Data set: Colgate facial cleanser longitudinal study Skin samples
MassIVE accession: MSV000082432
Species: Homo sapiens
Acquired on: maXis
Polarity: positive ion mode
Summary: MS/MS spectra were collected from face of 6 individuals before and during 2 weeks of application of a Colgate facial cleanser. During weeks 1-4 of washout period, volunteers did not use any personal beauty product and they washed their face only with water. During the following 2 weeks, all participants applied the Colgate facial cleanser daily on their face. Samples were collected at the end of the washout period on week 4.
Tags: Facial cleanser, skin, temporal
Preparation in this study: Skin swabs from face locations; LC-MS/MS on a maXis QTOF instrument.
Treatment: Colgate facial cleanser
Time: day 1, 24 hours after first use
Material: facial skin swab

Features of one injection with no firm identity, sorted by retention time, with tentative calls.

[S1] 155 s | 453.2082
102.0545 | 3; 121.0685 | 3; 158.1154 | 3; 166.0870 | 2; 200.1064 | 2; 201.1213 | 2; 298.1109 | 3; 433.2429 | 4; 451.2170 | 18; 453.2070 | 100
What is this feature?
Ion formula C18H38KO10+; adduct and structure open. This ion alone may not settle the call.

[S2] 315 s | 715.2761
137.0578 | 8; 177.0549 | 100 <C10H9O3+ feruloyl acylium>; 178.0558 | 13; 191.1061 | 3; 203.1063 | 2; 247.0627 | 7; 295.1356 | 5 <C19H19O3+>; 327.1568 | 17; 353.1022 | 4 <C20H17O6+>; 354.0996 | 2
Best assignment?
Likely COc1cc(C=CC(=O)OCC(Cc2ccc(O)c(OC)c2)C(COC(=O)C=Cc2ccc(O)c(OC)c2)Cc2ccc(O)c(OC)c2)ccc1O (C40H42O12, [M+H]+). Likely class: Dibenzylbutane lignans. Confidence 0.72.
Candidates for C40H42O12 [M+H]+, with the chance of each: COc1cc(C=CC(=O)OCC(Cc2ccc(O)c(OC)c2)C(COC(=O)C=Cc2ccc(O)c(OC)c2)Cc2ccc(O)c(OC)c2)ccc1O 0.72; COc1ccc(C=CC(=O)OCC(Cc2ccc(O)c(OC)c2)C(COC(=O)C=Cc2ccc(O)c(OC)c2)Cc2ccc(O)c(OC)c2)cc1O 0.04; something else 0.24

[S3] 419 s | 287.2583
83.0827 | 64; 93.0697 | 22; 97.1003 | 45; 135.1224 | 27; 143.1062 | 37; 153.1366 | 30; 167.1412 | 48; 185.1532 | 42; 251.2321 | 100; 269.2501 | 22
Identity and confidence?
Best ion formula, uncertain: C17H35O3+. Some main peaks are unassigned, so the spectrum may be mixed.

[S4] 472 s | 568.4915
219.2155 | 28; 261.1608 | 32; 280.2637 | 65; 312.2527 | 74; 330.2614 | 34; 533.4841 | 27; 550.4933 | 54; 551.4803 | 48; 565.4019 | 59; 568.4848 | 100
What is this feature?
Not annotated.
